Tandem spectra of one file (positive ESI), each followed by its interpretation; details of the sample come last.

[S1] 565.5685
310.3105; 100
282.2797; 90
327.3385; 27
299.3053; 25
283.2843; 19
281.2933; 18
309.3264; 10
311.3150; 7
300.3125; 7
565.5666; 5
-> [M+H]+ of C36H72N2O2; probably N-[2-(hexadecanoylamino)ethyl]octadecanamide, CCCCCCCCCCCCCCCCCC(=O)NCCNC(=O)CCCCCCCCCCCCCCC or a near isomer. Class: Fatty Acyls. Estimated probability 0.73. It comes off at 581 s.
Possible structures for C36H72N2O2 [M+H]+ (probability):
  N-[2-(hexadecanoylamino)ethyl]octadecanamide, CCCCCCCCCCCCCCCCCC(=O)NCCNC(=O)CCCCCCCCCCCCCCC: 73%
  none of these: 27%
Peaks:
  282.2797 C18H36NO+
  299.3053 C18H39N2O+
  309.3264 C20H41N2+
  310.3105 C20H40NO+
  327.3385 C20H43N2O+
  565.5666 precursor

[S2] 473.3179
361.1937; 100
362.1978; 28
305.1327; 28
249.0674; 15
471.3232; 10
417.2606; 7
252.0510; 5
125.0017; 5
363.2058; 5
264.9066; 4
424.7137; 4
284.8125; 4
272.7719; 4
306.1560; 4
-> Likely formula C29H45O3P ([M+H]+, ion C29H46O3P+). Class: Benzene and substituted derivatives. This scan alone may not settle the call. Estimated probability 0.88. It comes off at 557 s.
Possible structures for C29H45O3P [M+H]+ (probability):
  CC(C)(C)c1ccc(OP(C)(=O)Oc2ccc(C(C)(C)C)cc2C(C)(C)C)c(C(C)(C)C)c1: 22%
  bis(2,4-ditert-butylphenyl) methyl phosphite, COP(Oc1ccc(C(C)(C)C)cc1C(C)(C)C)Oc1ccc(C(C)(C)C)cc1C(C)(C)C: 12%
  Cc1cc(C(C)(C)C)c(OP(O)Oc2ccc(C(C)(C)C)cc2C(C)(C)C)c(C(C)(C)C)c1: 10%
  none of these: 56%
Peaks:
  249.0674 C13H14O3P+
  361.1937 C21H30O3P+ (C8H16 lost)

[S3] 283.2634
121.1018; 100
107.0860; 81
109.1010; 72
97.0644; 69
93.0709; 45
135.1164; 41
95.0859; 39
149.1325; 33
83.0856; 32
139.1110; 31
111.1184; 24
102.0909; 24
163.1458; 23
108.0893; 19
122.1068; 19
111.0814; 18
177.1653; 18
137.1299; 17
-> Likely formula C18H34O2 ([M+H]+, ion C18H35O2+). Estimated probability 0.83. It comes off at 512 s.
Peaks:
  83.0856 C6H11+
  95.0859 C7H11+ (C11H24O2 lost)
  97.0644 C6H9O+ (C12H26O lost)
  107.0860 C8H11+ (C10H24O2 lost)
  109.1010 C8H13+ (C10H22O2 lost)
  111.0814 C7H11O+ (C11H24O lost)
  121.1018 C9H13+ (C9H22O2 lost)
  135.1164 C10H15+ (C8H20O2 lost)
  139.1110 C9H15O+ (C9H20O lost)
  149.1325 C11H17+ (C7H18O2 lost)

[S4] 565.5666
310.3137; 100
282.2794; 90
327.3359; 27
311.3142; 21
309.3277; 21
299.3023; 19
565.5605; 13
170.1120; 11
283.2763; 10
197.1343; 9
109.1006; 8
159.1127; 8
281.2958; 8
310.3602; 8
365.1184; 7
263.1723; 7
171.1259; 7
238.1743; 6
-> Composition C36H73N2O2+; not identified further. This scan alone may not settle the call. It comes off at 548 s.

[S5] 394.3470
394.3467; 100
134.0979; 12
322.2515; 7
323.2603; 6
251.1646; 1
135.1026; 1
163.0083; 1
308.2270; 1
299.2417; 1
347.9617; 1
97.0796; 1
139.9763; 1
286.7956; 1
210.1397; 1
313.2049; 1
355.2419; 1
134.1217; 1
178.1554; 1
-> Composition C28H44N+; not identified further. This scan alone may not settle the call. It comes off at 595 s.

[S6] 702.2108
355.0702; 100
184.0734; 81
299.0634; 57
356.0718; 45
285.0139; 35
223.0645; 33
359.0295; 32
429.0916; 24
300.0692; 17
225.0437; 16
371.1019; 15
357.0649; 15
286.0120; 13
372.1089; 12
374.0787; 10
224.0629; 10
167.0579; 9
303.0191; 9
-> Likely siloxane background ion. Estimated probability 0.95. It comes off at 571 s.

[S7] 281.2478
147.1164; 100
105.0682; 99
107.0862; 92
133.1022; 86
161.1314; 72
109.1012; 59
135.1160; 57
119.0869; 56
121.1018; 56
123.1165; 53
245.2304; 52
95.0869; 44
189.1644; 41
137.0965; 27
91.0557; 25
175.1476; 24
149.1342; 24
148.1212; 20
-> Composition C18H33O2+; not identified further. This scan alone may not settle the call. It comes off at 485 s.

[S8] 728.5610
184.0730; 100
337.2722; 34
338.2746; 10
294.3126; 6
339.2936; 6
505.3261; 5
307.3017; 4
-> Composition C41H79NO7P+; not identified further. This scan alone may not settle the call. Estimated probability 0.92. It comes off at 552 s.
Peaks:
  184.0730 C5H15NO4P+
  337.2722 C21H37O3+
  505.3261 C26H50O7P+

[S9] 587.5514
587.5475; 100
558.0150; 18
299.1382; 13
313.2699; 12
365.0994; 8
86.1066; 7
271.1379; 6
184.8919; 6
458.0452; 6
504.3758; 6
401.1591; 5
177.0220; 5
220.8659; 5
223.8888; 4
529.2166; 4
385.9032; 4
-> Composition C36H72N2NaO2+; not identified further. Another ion of the same compound would help confirm this. It comes off at 552 s.

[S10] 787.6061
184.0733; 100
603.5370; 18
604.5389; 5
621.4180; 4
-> Composition C44H85NO8P+; not identified further. Class: Glycerophospholipids. What was isolated is the M+1 isotope of that ion. Estimated probability 0.98. It comes off at 580 s.

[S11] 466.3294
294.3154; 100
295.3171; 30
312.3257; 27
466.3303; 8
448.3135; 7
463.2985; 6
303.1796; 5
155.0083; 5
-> A weak lead: LPE O-18:1, C23H48NO6P, [M+H]+. This scan alone may not settle the call. Estimated probability 0.60. It comes off at 436 s.
Peaks:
  294.3154 C20H40N+ (C3H9O6P lost)
  312.3257 C20H42NO+ (C3H7O5P lost)
  466.3303 precursor

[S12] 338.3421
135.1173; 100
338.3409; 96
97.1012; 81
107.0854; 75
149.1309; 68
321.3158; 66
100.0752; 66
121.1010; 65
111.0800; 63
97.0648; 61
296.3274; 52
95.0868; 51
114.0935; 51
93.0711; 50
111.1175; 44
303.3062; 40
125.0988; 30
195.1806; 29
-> Likely formula C22H43NO ([M+H]+, ion C22H44NO+). Class: Fatty Acyls. Estimated probability 0.95. It comes off at 553 s.
Peaks:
  97.0648 C6H9O+
  97.1012 C7H13+
  100.0752 C5H10NO+
  107.0854 C8H11+
  111.0800 C7H11O+
  111.1175 C8H15+
  121.1010 C9H13+
  135.1173 C10H15+
  321.3158 C22H41O+ (NH3 lost)
  338.3409 precursor

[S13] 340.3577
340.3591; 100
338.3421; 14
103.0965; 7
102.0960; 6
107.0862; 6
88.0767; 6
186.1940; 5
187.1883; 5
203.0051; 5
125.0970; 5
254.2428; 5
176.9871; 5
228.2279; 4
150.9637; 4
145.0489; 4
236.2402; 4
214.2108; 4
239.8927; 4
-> Best ion formula, uncertain: C22H46NO+. It comes off at 586 s.

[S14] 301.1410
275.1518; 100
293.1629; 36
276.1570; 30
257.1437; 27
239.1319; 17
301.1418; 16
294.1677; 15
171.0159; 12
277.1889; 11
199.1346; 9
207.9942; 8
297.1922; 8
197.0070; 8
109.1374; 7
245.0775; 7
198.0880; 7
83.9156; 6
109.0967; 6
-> Composition C16H22NaO4+; not identified further. Another ion of the same compound would help confirm this. Much of the strong signal is not assigned to this ion. It comes off at 417 s.

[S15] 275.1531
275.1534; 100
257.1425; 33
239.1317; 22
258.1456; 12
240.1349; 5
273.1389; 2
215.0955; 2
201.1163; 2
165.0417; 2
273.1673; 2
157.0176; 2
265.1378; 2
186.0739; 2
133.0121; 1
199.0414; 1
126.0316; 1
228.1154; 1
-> Losses from the precursor: H2O to 257.1425, 2 H2O to 239.1317. It comes off at 417 s.

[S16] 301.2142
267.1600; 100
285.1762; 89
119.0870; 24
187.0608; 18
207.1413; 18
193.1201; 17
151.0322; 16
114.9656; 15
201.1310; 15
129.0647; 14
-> Best ion formula, uncertain: C18H30NaO2+. This scan alone may not settle the call. Much of the strong signal is not assigned to this ion. It comes off at 462 s.

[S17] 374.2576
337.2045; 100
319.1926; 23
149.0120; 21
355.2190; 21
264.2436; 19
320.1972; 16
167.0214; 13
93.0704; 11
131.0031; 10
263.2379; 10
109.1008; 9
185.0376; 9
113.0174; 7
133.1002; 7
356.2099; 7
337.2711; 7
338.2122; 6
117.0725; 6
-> By mass alone: 109.1008 C8H13+, 93.0704 C7H9+. It comes off at 457 s.

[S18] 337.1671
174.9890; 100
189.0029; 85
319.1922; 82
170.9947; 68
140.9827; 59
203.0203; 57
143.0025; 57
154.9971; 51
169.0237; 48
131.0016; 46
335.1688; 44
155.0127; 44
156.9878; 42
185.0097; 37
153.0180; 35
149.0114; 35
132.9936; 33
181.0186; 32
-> Likely metal adduct ion. Estimated probability 0.71. It comes off at 488 s.

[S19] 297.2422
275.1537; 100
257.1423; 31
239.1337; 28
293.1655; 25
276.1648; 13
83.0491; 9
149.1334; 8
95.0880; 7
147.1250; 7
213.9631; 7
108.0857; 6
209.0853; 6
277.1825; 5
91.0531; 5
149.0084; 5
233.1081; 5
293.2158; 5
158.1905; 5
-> Composition C18H33O3+; not identified further. This scan alone may not settle the call. Much of the strong signal is not assigned to this ion. It comes off at 423 s.

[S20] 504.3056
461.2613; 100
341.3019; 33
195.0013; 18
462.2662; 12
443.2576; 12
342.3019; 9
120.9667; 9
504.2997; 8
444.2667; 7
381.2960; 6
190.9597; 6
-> Composition C23H48NNaO7P+; not identified further. This scan alone may not settle the call. It comes off at 425 s.

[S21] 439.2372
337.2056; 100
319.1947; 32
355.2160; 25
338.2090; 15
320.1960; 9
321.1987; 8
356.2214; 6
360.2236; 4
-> Tentative formulas, best first: C21H35N4O4S+ 0.16. It comes off at 458 s.

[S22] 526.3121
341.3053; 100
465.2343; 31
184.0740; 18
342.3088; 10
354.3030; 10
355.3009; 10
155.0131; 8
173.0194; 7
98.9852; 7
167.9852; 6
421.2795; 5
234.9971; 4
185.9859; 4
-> Likely the lipid LPS 18:0 (C24H48NO9P, [M+H]+). Estimated probability 0.76. It comes off at 425 s.
Peaks:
  184.0740 C5H15NO4P+
  341.3053 C21H41O3+ (C3H8NO6P lost)

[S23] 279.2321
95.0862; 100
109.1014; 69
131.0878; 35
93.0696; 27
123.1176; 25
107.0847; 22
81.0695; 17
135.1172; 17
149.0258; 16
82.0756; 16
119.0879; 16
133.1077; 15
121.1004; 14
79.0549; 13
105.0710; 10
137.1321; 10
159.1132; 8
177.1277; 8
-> Likely the lipid FA 18:3 (C18H30O2, [M+H]+). Estimated probability 0.76. It comes off at 462 s.
Peaks:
  79.0549 C6H7+
  81.0695 C6H9+ (C12H22O2 lost)
  93.0696 C7H9+ (C11H22O2 lost)
  95.0862 C7H11+ (C11H20O2 lost)
  107.0847 C8H11+ (C10H20O2 lost)
  109.1014 C8H13+ (C10H18O2 lost)
  121.1004 C9H13+ (C9H18O2 lost)
  123.1176 C9H15+ (C9H16O2 lost)
  135.1172 C10H15+ (C8H16O2 lost)
  137.1321 C10H17+ (C8H14O2 lost)
  177.1277 C12H17O+ (C6H14O lost)

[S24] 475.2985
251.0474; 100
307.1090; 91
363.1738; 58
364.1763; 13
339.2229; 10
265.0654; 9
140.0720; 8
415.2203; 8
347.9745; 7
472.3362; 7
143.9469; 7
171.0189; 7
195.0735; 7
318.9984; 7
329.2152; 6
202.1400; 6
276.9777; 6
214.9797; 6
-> Likely formula C28H43O4P ([M+H]+, ion C28H44O4P+). Class: Organic phosphoric acids and derivatives. This scan alone may not settle the call. Estimated probability 0.87. It comes off at 496 s.
Possible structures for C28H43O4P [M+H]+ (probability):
  bis(2,4-ditert-butylphenyl) hydrogen phosphate, CC(C)(C)c1ccc(OP(=O)(O)Oc2ccc(C(C)(C)C)cc2C(C)(C)C)c(C(C)(C)C)c1: 47%
  none of these: 53%
Peaks:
  251.0474 C12H12O4P+
  307.1090 C16H20O4P+ (C12H24 lost)
  363.1738 C20H28O4P+ (C8H16 lost)

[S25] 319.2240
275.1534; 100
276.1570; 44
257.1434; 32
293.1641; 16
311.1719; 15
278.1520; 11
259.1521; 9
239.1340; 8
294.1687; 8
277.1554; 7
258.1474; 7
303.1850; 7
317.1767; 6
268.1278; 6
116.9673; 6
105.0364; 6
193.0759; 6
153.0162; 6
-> Composition C18H32NaO3+; not identified further. Another ion of the same compound would help confirm this. Much of the strong signal is not assigned to this ion. It comes off at 420 s.

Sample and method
Sample origin: Homo sapiens
Mass spectrometer: maXis
Material: breast milk
Clinical group: healthy
Method: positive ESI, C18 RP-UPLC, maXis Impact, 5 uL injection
Extract: methanol-water (4:1)
